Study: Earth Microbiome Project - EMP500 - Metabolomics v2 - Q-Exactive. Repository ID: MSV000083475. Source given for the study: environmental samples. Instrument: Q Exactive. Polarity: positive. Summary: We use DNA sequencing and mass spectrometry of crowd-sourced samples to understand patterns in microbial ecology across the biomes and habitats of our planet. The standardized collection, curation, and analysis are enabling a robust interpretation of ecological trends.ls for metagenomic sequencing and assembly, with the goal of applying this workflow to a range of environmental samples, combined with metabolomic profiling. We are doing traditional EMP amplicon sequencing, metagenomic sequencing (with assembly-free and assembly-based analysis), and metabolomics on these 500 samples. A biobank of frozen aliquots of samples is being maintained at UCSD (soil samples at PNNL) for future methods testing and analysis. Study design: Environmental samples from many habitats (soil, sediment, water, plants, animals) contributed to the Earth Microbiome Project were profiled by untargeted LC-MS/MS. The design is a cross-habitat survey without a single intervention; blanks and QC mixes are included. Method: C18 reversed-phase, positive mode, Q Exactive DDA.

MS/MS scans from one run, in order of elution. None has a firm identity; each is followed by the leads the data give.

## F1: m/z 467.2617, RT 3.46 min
strong (>30%): 89.0597 [C4H9O2+] 133.0858 [C6H13O3+]
medium (5-30%): 73.0287 [C3H5O2+] 80.0545 87.0440 [C4H7O2+] 102.0676 124.0807 155.0988 177.1121 [C8H17O4+] 221.1383 [C10H21O5+]
Annotation: Best ion formula, uncertain: C23H40NaO8+. Confidence 0.62.

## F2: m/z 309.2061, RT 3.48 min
strong (>30%): 93.0698 [C7H9+] 99.0443 [C5H7O2+] 99.0804 [C6H11O+] 109.0650 [C7H9O+] 121.1012 139.0754 [C8H11O2+] 139.1117 [C9H15O+] 153.0407 291.1964 309.2020
Annotation: The ion is C18H29O4+. Confidence 1.00.

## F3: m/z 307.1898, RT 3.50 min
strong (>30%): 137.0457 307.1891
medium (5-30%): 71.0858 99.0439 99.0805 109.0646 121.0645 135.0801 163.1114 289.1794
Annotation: The ion is C18H27O4+. A better scan would help confirm this.

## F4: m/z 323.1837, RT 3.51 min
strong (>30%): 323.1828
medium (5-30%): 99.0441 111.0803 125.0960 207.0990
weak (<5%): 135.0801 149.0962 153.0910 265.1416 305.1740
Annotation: Neutral losses: H2O to 305.1740. By mass alone: 153.0910 C9H13O2+, 149.0962 C10H13O+, 135.0801 C9H11O+, 125.0960 C8H13O+, 111.0803 C7H11O+, 99.0441 C5H7O2+. Formula candidates: C16H28NaO5+ 0.10.

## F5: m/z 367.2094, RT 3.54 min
strong (>30%): 251.1253 [C12H20NaO4+] 367.2091 [precursor]
medium (5-30%): 291.1568 [C15H24NaO4+ (C3H8O2 lost)] 293.1361 [C14H22NaO5+ (C4H10O lost)] 309.1671 [C15H26NaO5+ (C3H6O lost)] 349.1988 [C18H30NaO5+ (H2O lost)]
weak (<5%): 167.0683 [C7H12NaO3+] 233.1147 [C12H18NaO3+] 265.1407 [C13H22NaO4+]
Annotation: C18H32NaO6+; most likely C18H32O6 as [M+Na]+. No structure assigned. Confidence 0.87.

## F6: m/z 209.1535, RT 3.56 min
strong (>30%): 93.0699 [C7H9+] 106.0412 [C7H6O+•] 121.0648 [C8H9O+ (C5H12O lost)] 125.0597 [C7H9O2+ (C6H12 lost)] 149.0597 149.0961 [C10H13O+ (C3H8O lost)] 151.1117 [C10H15O+ (C3H6O lost)] 177.0545 191.1066 209.1529 [precursor]
Annotation: C13H21O2+; most likely C13H20O2 as [M+H]+. No structure assigned. Confidence 0.90.

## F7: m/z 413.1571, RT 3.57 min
strong (>30%): 413.1570 [precursor]
medium (5-30%): 109.0648 [C7H9O+] 125.0963 [C8H13O+] 127.1122 [C8H15O+] 177.0551 [C10H9O3+] 197.0772
weak (<5%): 121.1010 123.0448 [C7H7O2+] 207.8633 277.7420
Annotation: Best ion formula, uncertain: C21H26NaO7+. Confidence 0.65.

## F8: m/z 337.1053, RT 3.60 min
strong (>30%): 119.0855 [C9H11+] 337.1049 [precursor]
medium (5-30%): 120.0890 135.0807 [C9H11O+] 195.0288 [C9H7O5+] 216.1954
weak (<5%): 58.0656 91.0543 [C7H7+]
Annotation: Best ion formula, uncertain: C18H18NaO5+. A better scan would help confirm this. Confidence 0.70.
